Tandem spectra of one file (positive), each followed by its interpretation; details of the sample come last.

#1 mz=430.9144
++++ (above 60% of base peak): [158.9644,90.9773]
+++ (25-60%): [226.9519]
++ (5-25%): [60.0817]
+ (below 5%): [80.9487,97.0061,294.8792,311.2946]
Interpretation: Probably not a sample metabolite as such: salt cluster ion, C6H6O12Na7+. RT 5.8 min. Energy setting: 27.5.

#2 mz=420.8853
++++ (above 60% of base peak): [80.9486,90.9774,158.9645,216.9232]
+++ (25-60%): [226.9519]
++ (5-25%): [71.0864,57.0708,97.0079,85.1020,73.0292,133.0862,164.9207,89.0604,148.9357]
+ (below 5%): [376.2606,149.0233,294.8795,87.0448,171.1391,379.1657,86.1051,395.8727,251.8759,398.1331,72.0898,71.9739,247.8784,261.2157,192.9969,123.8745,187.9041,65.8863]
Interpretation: Reads as inorganic or metal-containing ion. RT 5.8 min. Energy setting: 27.5.

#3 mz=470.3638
++++ (above 60% of base peak): [57.0708 [C4H9+],313.1804 [C20H25O3+],369.2431 [C24H33O3+]]
+++ (25-60%): [425.3058 [C28H41O3+ (loss of C2H7N)]]
++ (5-25%): [257.1179 [C16H17O3+],90.9773,216.9236,80.9486,102.1284,97.0058,97.0090,149.0964 [C10H13O+],82.9456,205.1586 [C14H21O+],158.9641,133.0862,332.8942,208.8911,352.0941,111.1072,65.9430,87.8661,59.9611]
Interpretation: Best ion formula, uncertain: C30H48NO3+. RT 5.9 min. Energy setting: 27.5.

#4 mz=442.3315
++++ (above 60% of base peak): [57.0708 [C4H9+],313.1804 [C20H25O3+]]
+++ (25-60%): [369.2429 [C24H33O3+ (loss of C4H11N)],257.1176 [C16H17O3+]]
++ (5-25%): [425.3060 [C28H41O3+ (loss of NH3)],306.8524,149.0963 [C10H13O+],205.1595 [C14H21O+],97.0081]
+ (below 5%): [90.9774,163.0755 [C10H11O2+],201.0555,396.3338,180.8948,158.9645,164.9216,275.1646,147.0802]
Interpretation: Ion C28H44NO3+, likely [M+NH4]+ of C28H40O3; structure open. RT 5.9 min. Energy setting: 27.5.

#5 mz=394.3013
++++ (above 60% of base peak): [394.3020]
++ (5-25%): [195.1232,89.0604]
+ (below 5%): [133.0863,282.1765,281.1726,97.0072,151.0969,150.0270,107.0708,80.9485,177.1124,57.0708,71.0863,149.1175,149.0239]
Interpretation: Composition C22H42NaO4+; not identified further. The selected precursor is its M+1 isotope peak. RT 5.9 min. Energy setting: 27.5.

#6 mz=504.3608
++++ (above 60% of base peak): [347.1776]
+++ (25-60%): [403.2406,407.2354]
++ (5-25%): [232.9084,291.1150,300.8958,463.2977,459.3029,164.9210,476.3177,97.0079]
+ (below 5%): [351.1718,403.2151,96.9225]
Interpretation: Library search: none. Tentative formulas, best first: C30H51NO3P+ (score 0.35, explains 44%). RT 5.9 min. Energy setting: 27.5.

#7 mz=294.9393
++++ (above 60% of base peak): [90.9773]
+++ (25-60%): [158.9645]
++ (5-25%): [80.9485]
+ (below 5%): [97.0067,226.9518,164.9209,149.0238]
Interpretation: Reads as inorganic or metal-containing ion. RT 5.9 min. Energy setting: 27.5.

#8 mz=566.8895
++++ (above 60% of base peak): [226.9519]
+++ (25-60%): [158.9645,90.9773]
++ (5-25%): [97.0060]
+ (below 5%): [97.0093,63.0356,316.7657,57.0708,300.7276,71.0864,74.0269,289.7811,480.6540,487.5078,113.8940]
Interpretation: Reads as inorganic or metal-containing ion. RT 5.9 min. Energy setting: 27.5.

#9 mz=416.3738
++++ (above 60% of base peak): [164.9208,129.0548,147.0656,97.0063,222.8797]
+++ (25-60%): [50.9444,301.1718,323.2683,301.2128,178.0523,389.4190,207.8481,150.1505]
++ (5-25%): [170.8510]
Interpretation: Best ion formula, uncertain: C24H50NO4+. This scan alone may not settle the call. Some main peaks are unassigned, so the spectrum may be mixed. RT 5.9 min. Energy setting: 27.5.

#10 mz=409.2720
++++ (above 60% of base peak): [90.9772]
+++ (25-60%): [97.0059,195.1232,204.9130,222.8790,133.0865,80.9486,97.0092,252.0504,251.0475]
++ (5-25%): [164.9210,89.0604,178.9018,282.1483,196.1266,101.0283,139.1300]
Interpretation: Composition C22H42KO4+; not identified further. This ion alone may not settle the call. Some main peaks are unassigned, so the spectrum may be mixed. RT 5.9 min. Energy setting: 27.5.

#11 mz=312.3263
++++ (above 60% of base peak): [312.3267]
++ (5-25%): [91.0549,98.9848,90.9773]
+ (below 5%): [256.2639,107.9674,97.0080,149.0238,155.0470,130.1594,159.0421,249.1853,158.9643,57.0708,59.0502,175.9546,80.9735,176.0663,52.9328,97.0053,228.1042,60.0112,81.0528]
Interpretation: Best ion formula, uncertain: C20H42NO+. RT 5.9 min. Energy setting: 27.5.

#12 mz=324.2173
++++ (above 60% of base peak): [149.0236 [C8H5O3+]]
+++ (25-60%): [97.0079,57.0707 [C4H9+],191.0710]
++ (5-25%): [209.0814 [C11H13O4+],59.0500 [C3H7O+],115.0758 [C6H11O2+],80.9487,101.0605 [C5H9O2+],100.9666,78.0155,85.9985,58.0078]
Interpretation: Ion C18H30NO4+, likely [M+NH4]+ of C18H26O4; structure open. RT 6.0 min. Energy setting: 27.5.
Structure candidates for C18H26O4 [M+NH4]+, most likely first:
  2-O-heptyl 1-O-propyl benzene-1,2-dicarboxylate, CCCCCCCOC(=O)c1ccccc1C(=O)OCCC 16%
  CCCOC(=O)c1ccccc1C(=O)OC(C(C)C)C(C)C 6%
  4-O-heptyl 1-O-propyl benzene-1,4-dicarboxylate, CCCCCCCOC(=O)c1ccc(C(=O)OCCC)cc1 5%
  3-O-heptyl 1-O-propyl benzene-1,3-dicarboxylate, CCCCCCCOC(=O)c1cccc(C(=O)OCCC)c1 3%
  other 70%

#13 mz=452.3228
++++ (above 60% of base peak): [89.0604 [C4H9O2+],163.1333 [C8H19O3+],145.1227 [C8H17O2+]]
+++ (25-60%): [155.0707 [C8H11O3+],133.0863 [C6H13O3+],317.1970,217.1078 [C10H17O5+],239.1497 [C10H23O6+]]
++ (5-25%): [255.1599,149.1176 [C7H17O3+],157.0864 [C8H13O3+],107.0708 [C4H11O3+],57.0708 [C4H9+],177.1130 [C8H17O4+],111.0446 [C6H7O2+],97.0063,101.0967 [C6H13O+],71.0863 [C5H11+],261.1340,97.0092,173.0813 [C8H13O4+]]
+ (below 5%): [151.0968 [C6H15O4+],248.8826,195.1233 [C8H19O5+],180.8947,121.1227,80.9487,315.2162,57.0305,112.9360,114.9264,69.0707,118.9624]
Interpretation: Likely Bis[2-(2-butoxyethoxy)ethyl] hexandioate, CCCCOCCOCCOC(=O)CCCCC(=O)OCCOCCOCCCC (C22H42O8, [M+NH4]+). RT 6.0 min. Energy setting: 27.5.
Structure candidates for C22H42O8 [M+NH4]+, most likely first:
  Bis[2-(2-butoxyethoxy)ethyl] hexandioate, CCCCOCCOCCOC(=O)CCCCC(=O)OCCOCCOCCCC 72%
  other 28%

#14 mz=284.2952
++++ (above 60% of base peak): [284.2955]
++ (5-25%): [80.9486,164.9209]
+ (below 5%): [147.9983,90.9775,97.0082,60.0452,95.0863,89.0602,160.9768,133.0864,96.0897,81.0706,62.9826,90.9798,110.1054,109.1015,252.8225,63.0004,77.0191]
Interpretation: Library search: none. Formula: undetermined. By mass alone: 81.0706 C6H9+. RT 6.0 min. Energy setting: 27.5.

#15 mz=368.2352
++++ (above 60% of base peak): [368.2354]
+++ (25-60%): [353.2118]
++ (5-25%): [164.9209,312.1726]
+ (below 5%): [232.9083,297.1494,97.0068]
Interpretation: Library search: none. Tentative formulas, best first: C20H35NO3P+ (score 0.21, explains 53%). RT 6.0 min. Energy setting: 27.5.

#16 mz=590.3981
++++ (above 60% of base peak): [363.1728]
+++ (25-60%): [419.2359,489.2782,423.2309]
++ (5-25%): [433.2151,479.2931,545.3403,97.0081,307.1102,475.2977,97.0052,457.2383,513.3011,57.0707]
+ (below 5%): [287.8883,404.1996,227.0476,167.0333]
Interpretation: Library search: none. Tentative formulas, best first: C34H57NO5P+ (score 0.53, explains 84%). If C34H57NO5P+: main product ions: 545.3403 C32H50O5P+, 489.2782 C28H42O5P+, 479.2931 C27H44O5P+, 475.2977 C28H44O4P+, 433.2151 C24H34O5P+, 423.2309 C23H36O5P+, 419.2359 C24H36O4P+, 404.1996 C22H31NO4P+, 363.1728 C20H28O4P+, 307.1102 C16H20O4P+, 227.0476 C10H12O4P+, 97.0052 CH6O3P+, 57.0707 C4H9+. Precursor loses C2H7N to 545.3403. RT 6.0 min. Energy setting: 27.5.

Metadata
Organism: Homo sapiens
Mass spectrometer: Thermo Q Exactive Orbitrap
Time: day 0
Material: Adipocyte spheroids
Method: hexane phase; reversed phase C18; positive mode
Treatment: adipogenic differentiation cocktail
Strain: TERT-hWA
Extract: hexane phase
Dataset: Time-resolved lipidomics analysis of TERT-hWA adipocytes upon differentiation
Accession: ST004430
